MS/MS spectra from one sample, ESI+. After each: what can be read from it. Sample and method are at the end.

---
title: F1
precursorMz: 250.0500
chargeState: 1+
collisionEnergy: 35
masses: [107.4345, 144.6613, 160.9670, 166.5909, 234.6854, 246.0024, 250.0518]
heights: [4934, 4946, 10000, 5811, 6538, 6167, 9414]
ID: Ion formula C7H17KNO4S+; adduct and structure open. Another ion of the same compound would help confirm this. Some main peaks are unassigned, so the spectrum may be mixed. Retention 19.7 min.

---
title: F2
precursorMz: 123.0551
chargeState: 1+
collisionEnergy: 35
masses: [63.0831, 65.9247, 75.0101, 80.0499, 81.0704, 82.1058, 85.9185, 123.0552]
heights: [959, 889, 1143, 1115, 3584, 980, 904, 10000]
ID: Ion formula C6H7N2O+; adduct and structure open. This scan alone may not settle the call. The spectrum may be mixed. Retention 19.8 min.

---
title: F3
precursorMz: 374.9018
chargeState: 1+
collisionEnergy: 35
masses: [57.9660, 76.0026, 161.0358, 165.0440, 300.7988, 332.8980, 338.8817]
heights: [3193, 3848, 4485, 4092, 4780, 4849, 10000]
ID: Likely inorganic or metal-containing ion. Retention 19.8 min.

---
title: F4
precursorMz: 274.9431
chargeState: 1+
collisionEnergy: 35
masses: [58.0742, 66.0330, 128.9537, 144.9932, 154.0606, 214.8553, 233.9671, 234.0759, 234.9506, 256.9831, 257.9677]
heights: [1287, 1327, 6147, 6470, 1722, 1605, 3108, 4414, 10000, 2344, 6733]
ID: Likely inorganic or metal-containing ion. Retention 19.8 min.

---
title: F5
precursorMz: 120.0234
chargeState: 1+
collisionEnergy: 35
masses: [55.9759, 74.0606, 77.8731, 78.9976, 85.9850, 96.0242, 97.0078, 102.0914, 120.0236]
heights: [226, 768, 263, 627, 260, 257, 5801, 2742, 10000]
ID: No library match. No confident formula. Retention 19.9 min.

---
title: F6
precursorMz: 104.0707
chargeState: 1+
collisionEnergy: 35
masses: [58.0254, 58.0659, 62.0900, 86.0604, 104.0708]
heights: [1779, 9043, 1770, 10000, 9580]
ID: C4H10NO2+; most likely C4H9NO2 as [M+H]+. No structure assigned. Retention 19.9 min.
Peak formulas, by exact mass: 58.0659 = C3H8N+ (CH2O2 lost) | 86.0604 = C4H8NO+ (H2O lost) | 104.0708 = C4H10NO2+ precursor
Ranked candidates for C4H9NO2 [M+H]+: 3-aminoisobutanoic acid, CC(CN)C(=O)O (24%) | 2-aminobut-2-ene-1,1-diol, CC=C(N)C(O)O (4%) | 3-amino-1-hydroxybutan-2-one, CC(N)C(=O)CO (4%) | other (68%)

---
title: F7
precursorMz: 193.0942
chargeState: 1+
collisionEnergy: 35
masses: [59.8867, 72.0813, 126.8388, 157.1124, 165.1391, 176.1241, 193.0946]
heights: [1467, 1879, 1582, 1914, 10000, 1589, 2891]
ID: Ion formula C8H14N2NaO2+; adduct and structure open. Another ion of the same compound would help confirm this. Some main peaks are unassigned, so the spectrum may be mixed. Retention 19.9 min.

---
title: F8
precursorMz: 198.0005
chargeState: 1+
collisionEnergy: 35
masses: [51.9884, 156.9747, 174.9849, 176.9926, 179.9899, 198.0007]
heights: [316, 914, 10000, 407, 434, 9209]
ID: Likely inorganic or metal-containing ion. Retention 20.0 min.

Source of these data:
Organism or sample type: Mus musculus
Instrument: Thermo Q Exactive Orbitrap
Genotype: Akita (diabetic dam)
Method: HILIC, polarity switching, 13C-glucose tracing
Material: placenta
Sample: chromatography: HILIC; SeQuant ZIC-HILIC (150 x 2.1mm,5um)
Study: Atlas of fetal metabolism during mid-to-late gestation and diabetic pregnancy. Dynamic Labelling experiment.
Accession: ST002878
